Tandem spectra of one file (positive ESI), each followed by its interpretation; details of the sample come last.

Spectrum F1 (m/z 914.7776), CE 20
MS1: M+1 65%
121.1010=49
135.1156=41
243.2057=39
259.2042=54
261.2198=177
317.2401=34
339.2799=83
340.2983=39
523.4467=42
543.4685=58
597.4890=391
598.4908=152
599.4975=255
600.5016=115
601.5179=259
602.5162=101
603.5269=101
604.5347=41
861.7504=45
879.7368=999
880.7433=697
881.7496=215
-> Ion formula C57H104NO7+; adduct and structure open. Class: Glycerolipids. Observed at 6.9 min.
Fragment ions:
  121.1010 C9H13+
  259.2042 C18H27O+
  261.2198 C18H29O+
  597.4890 C39H65O4+
  601.5179 C39H69O4+
  602.5162 C38H68NO4+
  861.7504 C54H101O7+
  880.7433 C56H98NO6+

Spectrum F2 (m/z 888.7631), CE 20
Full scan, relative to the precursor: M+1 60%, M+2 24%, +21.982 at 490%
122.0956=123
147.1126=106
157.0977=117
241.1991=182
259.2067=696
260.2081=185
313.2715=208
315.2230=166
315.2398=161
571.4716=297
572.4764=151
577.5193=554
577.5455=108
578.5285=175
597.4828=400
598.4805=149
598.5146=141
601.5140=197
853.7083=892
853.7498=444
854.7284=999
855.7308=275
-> Best ion formula, uncertain: C55H102NO7+. This scan alone may not settle the call. Observed at 6.9 min.
Fragment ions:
  259.2067 C18H27O+
  571.4716 C37H63O4+
  577.5193 C37H69O4+
  853.7498 C55H99NO5+•
  854.7284 C54H96NO6+

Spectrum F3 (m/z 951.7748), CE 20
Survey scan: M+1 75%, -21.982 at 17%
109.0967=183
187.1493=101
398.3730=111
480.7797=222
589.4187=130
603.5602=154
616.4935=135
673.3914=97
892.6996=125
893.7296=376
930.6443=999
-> Ion formula C59H103N2O7+; adduct and structure open. This ion alone may not settle the call. Observed at 7.0 min.

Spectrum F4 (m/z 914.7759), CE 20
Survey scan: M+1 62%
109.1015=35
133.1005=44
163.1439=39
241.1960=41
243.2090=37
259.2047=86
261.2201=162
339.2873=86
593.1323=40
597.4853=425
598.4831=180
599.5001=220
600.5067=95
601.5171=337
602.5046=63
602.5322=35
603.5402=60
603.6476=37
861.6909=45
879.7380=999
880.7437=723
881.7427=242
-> Ion formula C57H104NO7+; adduct and structure open. Class: Glycerolipids. Observed at 7.0 min.
Fragment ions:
  133.1005 C10H13+
  241.1960 C18H25+
  259.2047 C18H27O+
  261.2201 C18H29O+
  339.2873 C21H39O3+
  597.4853 C39H65O4+
  598.4831 C38H64NO4+
  599.5001 C39H67O4+
  601.5171 C39H69O4+
  880.7437 C56H98NO6+

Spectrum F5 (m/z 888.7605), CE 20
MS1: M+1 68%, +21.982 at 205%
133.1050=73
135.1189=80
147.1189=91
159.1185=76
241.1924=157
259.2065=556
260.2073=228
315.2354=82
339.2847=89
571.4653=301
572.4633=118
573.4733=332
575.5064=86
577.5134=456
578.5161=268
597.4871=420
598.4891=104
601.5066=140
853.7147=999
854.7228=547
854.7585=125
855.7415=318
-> Best ion formula, uncertain: C55H102NO7+. This scan alone may not settle the call. Observed at 7.0 min.

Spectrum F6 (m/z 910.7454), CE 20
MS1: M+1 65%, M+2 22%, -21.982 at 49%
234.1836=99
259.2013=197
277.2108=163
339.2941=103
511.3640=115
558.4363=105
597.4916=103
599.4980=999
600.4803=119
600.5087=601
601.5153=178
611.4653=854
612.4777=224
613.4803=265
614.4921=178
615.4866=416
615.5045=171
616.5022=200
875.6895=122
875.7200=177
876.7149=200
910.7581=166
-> Ion formula C57H100NO7+; adduct and structure open. Class: Glycerolipids. Observed at 7.0 min.
Fragment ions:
  339.2941 C24H37N+•
  511.3640 C29H51O7+
  558.4363 C31H60NO7+
  600.4803 C34H66NO7+
  600.5087 C39H68O4+•
  611.4653 C39H63O5+
  612.4777 C39H64O5+•
  613.4803 C39H65O5+
  614.4921 C39H66O5+•
  615.4866 C38H65NO5+•
  876.7149 C57H96O6+•
  910.7581 precursor

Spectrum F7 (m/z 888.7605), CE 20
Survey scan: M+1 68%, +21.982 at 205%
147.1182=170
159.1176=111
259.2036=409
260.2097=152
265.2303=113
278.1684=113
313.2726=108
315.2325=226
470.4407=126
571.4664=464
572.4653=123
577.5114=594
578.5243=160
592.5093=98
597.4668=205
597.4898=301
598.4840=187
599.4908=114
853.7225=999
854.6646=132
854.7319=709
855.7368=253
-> Best ion formula, uncertain: C55H102NO7+. This scan alone may not settle the call. Observed at 7.0 min.

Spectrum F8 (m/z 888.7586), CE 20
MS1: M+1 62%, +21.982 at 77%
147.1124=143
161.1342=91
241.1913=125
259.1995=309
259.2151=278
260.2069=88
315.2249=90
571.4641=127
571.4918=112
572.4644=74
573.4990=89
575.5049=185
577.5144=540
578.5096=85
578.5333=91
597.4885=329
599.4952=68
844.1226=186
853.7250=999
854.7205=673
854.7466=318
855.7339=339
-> Best ion formula, uncertain: C55H102NO7+. Class: Glycerolipids. This scan alone may not settle the call. Observed at 7.0 min.
Fragment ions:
  571.4918 C34H67O6+
  575.5049 C37H67O4+
  853.7250 C55H97O6+
  854.7205 C54H96NO6+
  855.7339 C54H97NO6+•

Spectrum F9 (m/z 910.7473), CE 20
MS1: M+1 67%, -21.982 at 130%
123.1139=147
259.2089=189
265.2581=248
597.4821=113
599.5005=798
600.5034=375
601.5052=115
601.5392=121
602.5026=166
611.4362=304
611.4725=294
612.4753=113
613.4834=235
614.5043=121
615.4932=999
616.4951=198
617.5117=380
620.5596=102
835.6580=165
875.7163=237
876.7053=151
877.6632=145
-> Best ion formula, uncertain: C57H100NO7+. Observed at 7.0 min.

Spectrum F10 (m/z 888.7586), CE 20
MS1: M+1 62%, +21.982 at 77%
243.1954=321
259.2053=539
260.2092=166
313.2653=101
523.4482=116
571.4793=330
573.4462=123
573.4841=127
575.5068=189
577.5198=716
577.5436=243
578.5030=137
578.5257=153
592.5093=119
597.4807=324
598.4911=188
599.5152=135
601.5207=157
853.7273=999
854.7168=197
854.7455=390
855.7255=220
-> Best ion formula, uncertain: C55H102NO7+. This scan alone may not settle the call. Observed at 7.0 min.
Fragment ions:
  243.1954 C14H27O3+
  259.2053 C18H27O+
  575.5068 C37H67O4+
  577.5198 C37H69O4+
  592.5093 C37H68O5+•
  601.5207 C39H69O4+
  853.7273 C55H97O6+

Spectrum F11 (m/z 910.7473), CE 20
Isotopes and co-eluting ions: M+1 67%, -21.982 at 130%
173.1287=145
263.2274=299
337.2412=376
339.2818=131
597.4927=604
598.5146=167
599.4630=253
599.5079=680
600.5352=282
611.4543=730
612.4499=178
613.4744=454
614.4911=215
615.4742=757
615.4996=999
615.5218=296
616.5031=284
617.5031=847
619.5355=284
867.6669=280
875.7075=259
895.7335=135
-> Ion formula C57H100NO7+; adduct and structure open. This scan alone may not settle the call. Observed at 7.0 min.
Fragment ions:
  337.2412 C23H31NO+•
  600.5352 C39H70NO3+
  611.4543 C38H61NO5+•
  614.4911 C39H66O5+•
  615.4996 C39H67O5+
  615.5218 C36H71O7+
  617.5031 C38H67NO5+•
  875.7075 C57H95O6+

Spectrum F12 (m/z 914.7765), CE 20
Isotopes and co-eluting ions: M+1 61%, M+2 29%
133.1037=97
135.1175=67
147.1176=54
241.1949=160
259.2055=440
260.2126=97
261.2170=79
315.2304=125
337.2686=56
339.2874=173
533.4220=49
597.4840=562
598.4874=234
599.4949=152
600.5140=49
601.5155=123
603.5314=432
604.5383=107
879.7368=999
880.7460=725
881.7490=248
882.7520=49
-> Best ion formula, uncertain: C57H104NO7+. This scan alone may not settle the call. Observed at 7.0 min.

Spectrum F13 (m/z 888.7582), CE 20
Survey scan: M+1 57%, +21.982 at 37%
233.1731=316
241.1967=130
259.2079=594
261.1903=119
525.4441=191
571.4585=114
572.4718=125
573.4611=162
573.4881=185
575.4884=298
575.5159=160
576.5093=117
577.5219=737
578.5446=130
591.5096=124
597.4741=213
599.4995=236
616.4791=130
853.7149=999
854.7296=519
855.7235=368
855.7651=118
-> Best ion formula, uncertain: C55H102NO7+. This scan alone may not settle the call. Observed at 7.0 min.

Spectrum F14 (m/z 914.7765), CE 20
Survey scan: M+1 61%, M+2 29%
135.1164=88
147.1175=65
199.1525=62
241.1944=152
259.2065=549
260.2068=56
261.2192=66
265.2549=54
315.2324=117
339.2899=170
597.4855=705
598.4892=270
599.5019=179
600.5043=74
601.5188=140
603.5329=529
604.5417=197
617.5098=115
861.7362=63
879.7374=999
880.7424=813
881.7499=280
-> Ion formula C57H104NO7+; adduct and structure open. Class: Glycerolipids. Observed at 7.0 min.
Fragment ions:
  135.1164 C10H15+
  147.1175 C11H15+
  241.1944 C18H25+
  259.2065 C18H27O+
  315.2324 C21H31O2+
  339.2899 C21H39O3+
  597.4855 C39H65O4+
  599.5019 C39H67O4+
  601.5188 C39H69O4+
  603.5329 C39H71O4+
  604.5417 C39H72O4+•
  861.7362 C57H97O5+
  880.7424 C56H98NO6+
  881.7499 C56H99NO6+•

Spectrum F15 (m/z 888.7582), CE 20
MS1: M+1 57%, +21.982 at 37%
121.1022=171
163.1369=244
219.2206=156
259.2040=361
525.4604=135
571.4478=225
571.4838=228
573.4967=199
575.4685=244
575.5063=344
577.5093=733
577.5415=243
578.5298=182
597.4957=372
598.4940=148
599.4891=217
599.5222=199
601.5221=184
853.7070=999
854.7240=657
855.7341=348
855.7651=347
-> Best ion formula, uncertain: C55H102NO7+. This scan alone may not settle the call. Observed at 7.0 min.
Fragment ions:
  121.1022 C9H13+
  575.4685 C36H63O5+
  575.5063 C37H67O4+
  577.5093 C36H67NO4+•
  598.4940 C39H66O4+•
  599.4891 C35H67O7+
  599.5222 C36H71O6+
  601.5221 C39H69O4+
  854.7240 C54H96NO6+
  855.7341 C54H97NO6+•

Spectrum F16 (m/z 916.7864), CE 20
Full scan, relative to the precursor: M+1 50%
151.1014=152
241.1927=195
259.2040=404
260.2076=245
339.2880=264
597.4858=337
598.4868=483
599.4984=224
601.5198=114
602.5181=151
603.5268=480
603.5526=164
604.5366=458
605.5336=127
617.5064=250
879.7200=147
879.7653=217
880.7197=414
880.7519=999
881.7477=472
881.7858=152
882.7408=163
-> Best ion formula, uncertain: C57H104NO7+. The selected precursor is its M+2 isotope peak. Observed at 7.0 min.

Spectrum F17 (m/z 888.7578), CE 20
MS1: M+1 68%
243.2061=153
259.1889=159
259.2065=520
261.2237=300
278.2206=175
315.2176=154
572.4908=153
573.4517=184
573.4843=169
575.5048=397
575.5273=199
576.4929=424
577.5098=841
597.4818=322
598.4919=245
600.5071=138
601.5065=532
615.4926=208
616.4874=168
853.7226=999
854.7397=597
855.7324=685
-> Best ion formula, uncertain: C55H102NO7+. Class: Glycerolipids. This scan alone may not settle the call. Observed at 7.0 min.
Fragment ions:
  259.1889 C14H27O4+
  259.2065 C18H27O+
  315.2176 C17H31O5+
  572.4908 C33H66NO6+
  573.4517 C36H61O5+
  573.4843 C37H65O4+
  575.5048 C37H67O4+
  577.5098 C36H67NO4+•
  598.4919 C39H66O4+•
  854.7397 C55H98O6+•
  855.7324 C54H97NO6+•

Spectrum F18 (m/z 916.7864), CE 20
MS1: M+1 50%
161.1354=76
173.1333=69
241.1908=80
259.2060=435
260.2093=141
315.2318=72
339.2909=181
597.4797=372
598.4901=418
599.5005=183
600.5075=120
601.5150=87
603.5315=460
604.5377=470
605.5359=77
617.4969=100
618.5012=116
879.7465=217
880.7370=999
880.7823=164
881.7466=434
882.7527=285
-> Best ion formula, uncertain: C57H104NO7+. Class: Glycerolipids. The selected precursor is its M+2 isotope peak. Observed at 7.0 min.

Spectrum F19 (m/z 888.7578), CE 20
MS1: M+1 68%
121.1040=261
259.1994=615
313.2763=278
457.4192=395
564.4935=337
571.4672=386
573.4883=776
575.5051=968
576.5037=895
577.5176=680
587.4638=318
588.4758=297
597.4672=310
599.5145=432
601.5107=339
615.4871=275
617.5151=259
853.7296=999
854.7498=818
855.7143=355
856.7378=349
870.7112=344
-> Best ion formula, uncertain: C55H102NO7+. This scan alone may not settle the call. Observed at 7.0 min.

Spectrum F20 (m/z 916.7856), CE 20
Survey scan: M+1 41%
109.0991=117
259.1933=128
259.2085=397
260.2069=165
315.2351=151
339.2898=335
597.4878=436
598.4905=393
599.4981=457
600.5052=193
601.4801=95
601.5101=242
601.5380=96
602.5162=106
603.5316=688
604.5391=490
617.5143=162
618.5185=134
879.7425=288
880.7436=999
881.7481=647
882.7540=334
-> Best ion formula, uncertain: C57H104NO7+. Class: Glycerolipids. The selected precursor is its M+2 isotope peak. Observed at 7.0 min.

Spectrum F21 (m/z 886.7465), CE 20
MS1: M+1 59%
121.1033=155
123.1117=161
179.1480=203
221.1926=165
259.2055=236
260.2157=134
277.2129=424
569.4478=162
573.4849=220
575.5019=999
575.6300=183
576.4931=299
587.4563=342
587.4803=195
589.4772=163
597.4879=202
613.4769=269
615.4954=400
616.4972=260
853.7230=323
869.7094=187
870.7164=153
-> Best ion formula, uncertain: C55H100NO7+. Observed at 7.0 min.
Fragment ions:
  259.2055 C18H27O+
  573.4849 C37H65O4+
  575.5019 C37H67O4+
  587.4563 C36H61NO5+•
  597.4879 C39H65O4+
  615.4954 C39H67O5+
  616.4972 C38H66NO5+
  870.7164 C54H96NO7+

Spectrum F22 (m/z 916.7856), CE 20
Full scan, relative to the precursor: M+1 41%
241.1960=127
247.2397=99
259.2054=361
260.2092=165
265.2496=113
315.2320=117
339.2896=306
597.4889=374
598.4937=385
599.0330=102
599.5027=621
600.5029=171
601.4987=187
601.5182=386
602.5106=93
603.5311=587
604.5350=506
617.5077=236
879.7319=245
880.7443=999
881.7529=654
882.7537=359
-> Ion formula C57H104NO7+; adduct and structure open. Class: Glycerolipids. The selected precursor is its M+2 isotope peak. Observed at 7.0 min.

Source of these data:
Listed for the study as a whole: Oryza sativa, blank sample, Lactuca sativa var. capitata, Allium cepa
Instrument: Waters Xevo G2 Q-Tof
This injection: cultivar: Kizakino natane; tissue: seed; organism: Brassica napus
Dataset: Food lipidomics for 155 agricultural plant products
